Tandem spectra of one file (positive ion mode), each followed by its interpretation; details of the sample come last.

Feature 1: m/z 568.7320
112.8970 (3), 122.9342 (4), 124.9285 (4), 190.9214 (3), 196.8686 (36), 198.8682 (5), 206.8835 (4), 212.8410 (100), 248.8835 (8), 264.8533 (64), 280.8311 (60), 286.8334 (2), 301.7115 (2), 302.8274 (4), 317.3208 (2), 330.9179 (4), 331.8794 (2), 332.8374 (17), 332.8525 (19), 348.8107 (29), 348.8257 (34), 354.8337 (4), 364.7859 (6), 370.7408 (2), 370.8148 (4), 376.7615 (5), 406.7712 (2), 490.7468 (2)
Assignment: Likely inorganic or metal-containing ion. Confidence 0.65. It comes off at 24 s.

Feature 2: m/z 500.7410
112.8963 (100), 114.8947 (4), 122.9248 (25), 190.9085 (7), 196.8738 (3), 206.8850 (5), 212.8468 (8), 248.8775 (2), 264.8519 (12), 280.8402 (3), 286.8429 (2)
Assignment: Likely inorganic or metal-containing ion. Confidence 0.65. It comes off at 25 s.

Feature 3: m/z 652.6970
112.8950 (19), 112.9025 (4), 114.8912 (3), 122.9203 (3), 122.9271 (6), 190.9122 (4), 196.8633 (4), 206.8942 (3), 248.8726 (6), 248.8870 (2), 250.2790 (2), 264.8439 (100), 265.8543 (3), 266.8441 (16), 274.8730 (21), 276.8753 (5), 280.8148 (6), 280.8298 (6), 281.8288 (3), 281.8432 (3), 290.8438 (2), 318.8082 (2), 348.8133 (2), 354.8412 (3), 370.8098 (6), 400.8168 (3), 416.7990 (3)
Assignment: Likely inorganic or metal-containing ion. Confidence 0.65. It comes off at 25 s.

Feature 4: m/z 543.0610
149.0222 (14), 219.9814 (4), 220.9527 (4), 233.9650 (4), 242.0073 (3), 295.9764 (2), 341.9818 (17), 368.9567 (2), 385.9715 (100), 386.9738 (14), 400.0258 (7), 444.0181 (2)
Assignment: Likely inorganic or metal-containing ion. Confidence 0.80. It comes off at 258 s.

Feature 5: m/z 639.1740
172.1328 (10), 204.9870 (14), 239.0290 (11), 263.0196 (31, C12H7O7+), 272.9744 (24, C5H5O13+), 308.1253 (14), 331.0777 (100), 331.0947 (36, C21H15O4+), 332.0831 (20), 339.0802 (10), 357.0547 (10), 357.0673 (9, C11H17O13+), 357.1188 (23, C16H21O9+), 357.1363 (23), 358.0496 (14), 359.0507 (33), 388.0833 (11), 403.1360 (13, C21H23O8+), 404.9797 (14), 411.1897 (10), 438.2479 (9), 475.1427 (8), 476.7324 (14), 493.1374 (22, C23H25O12+ (loss of C9H6O2)), 494.1416 (10), 521.7259 (10), 542.3052 (9), 557.2663 (10)
Assignment: Ion formula probably C32H31O14+. Confidence 0.65. It comes off at 279 s.

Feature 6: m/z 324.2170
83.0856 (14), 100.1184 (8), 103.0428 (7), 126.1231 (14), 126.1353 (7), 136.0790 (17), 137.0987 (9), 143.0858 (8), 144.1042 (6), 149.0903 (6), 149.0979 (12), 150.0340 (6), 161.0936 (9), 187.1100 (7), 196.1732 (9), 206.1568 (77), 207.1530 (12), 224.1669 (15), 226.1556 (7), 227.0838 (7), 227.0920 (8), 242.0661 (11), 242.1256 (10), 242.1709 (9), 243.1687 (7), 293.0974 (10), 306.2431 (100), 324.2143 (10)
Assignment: Ion formula probably C18H30NO4+. This scan alone may not settle the call. Much of the strong signal is not assigned to this ion. It comes off at 300 s.

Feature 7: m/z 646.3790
89.0571 (12), 133.0865 (18, C6H13O3+), 133.0951 (8), 171.0965 (6), 177.1183 (9), 215.1288 (100, C11H19O4+), 221.1443 (6), 259.1528 (15, C13H23O5+), 259.1723 (6), 261.0954 (9, C11H17O7+), 303.1790 (42, C15H27O6+), 304.1897 (19, C18H26NO3+), 340.2292 (6, C22H30NO2+), 347.1942 (13), 347.2088 (22), 348.2120 (6), 391.2357 (9), 453.3511 (5), 460.3117 (11), 503.2887 (9, C25H43O10+ (loss of C7H13NO2)), 532.6577 (8), 547.4563 (6), 588.3093 (6), 611.3641 (26), 612.4032 (6), 629.2199 (8), 633.4487 (6), 646.3846 (17, C32H56NO12+ (precursor))
Assignment: Ion formula probably C32H56NO12+. The call may need more than this one scan. Confidence 0.52. It comes off at 366 s.

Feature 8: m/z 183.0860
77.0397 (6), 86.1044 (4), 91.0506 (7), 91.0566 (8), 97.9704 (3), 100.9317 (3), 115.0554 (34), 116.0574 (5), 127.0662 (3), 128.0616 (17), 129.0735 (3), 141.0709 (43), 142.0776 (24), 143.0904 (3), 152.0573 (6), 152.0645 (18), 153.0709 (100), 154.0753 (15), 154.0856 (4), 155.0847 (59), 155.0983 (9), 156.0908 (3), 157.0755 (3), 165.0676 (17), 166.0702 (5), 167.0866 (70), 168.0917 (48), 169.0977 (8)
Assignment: Ion formula probably C6H15O6+. Much of the strong signal is not assigned to this ion. It comes off at 372 s.

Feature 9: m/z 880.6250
89.0599 (7, C4H9O2+), 117.0904 (1, C6H13O2+), 131.0718 (1, C6H11O3+), 133.0849 (4, C6H13O3+), 133.0925 (6), 134.0908 (2), 141.1612 (1), 141.1692 (1), 161.1184 (1, C8H17O3+), 175.1043 (1), 177.1140 (6), 221.1343 (2, C17H17+), 221.1454 (4), 265.1723 (2), 266.1734 (1, C15H24NO3+), 273.2417 (2, C16H33O3+), 353.2094 (1, C23H29O3+), 441.2687 (1, C20H41O10+), 519.1597 (1), 529.3235 (2), 531.3577 (1), 723.4299 (3), 733.5153 (1, C39H73O12+ (loss of C3H17NO5)), 863.5961 (15, C42H87O17+ (loss of NH3)), 864.5858 (2, C41H86NO17+ (loss of CH4)), 864.6129 (4), 873.9698 (1), 880.6232 (100, C42H90NO17+ (precursor))
Assignment: The ion is C42H90NO17+. Class: Organooxygen compounds. This scan alone may not settle the call. Confidence 0.92. It comes off at 581 s.

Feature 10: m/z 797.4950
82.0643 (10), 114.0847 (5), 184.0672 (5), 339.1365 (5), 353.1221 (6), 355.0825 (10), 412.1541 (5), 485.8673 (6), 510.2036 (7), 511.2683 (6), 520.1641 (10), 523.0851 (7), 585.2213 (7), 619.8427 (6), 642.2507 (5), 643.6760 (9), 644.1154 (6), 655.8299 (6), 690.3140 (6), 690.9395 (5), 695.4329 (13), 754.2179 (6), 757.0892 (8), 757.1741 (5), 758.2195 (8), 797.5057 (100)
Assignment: Ion formula probably C38H78KO14+. Another ion of the same compound would help confirm this. It comes off at 637 s.

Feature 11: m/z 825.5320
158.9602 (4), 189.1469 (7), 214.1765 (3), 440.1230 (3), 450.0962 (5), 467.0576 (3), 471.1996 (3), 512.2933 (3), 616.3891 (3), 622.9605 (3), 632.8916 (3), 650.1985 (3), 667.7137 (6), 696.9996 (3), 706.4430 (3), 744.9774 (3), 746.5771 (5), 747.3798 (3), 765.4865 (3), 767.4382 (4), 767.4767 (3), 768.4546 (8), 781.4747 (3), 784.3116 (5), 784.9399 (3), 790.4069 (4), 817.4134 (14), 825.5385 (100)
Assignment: Ion formula probably C40H82KO14+. Another ion of the same compound would help confirm this. It comes off at 697 s.

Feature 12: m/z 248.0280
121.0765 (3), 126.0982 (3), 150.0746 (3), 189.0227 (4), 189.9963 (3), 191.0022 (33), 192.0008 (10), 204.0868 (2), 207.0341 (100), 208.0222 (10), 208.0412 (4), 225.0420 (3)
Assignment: Likely siloxane background ion. Confidence 0.95. It comes off at 822 s.

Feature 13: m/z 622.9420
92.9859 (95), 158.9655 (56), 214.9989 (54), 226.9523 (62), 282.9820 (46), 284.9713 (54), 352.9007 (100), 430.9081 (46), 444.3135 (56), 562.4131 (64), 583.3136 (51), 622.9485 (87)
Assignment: Likely inorganic or metal-containing ion. Confidence 0.65. It comes off at 990 s.

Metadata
Source given for the study: cover crops
Preparation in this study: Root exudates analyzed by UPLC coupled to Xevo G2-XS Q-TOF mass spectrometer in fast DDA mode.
Sample: material: root exudate
Dataset: CoverCrop RootExudates LCMS/MS DDA
MassIVE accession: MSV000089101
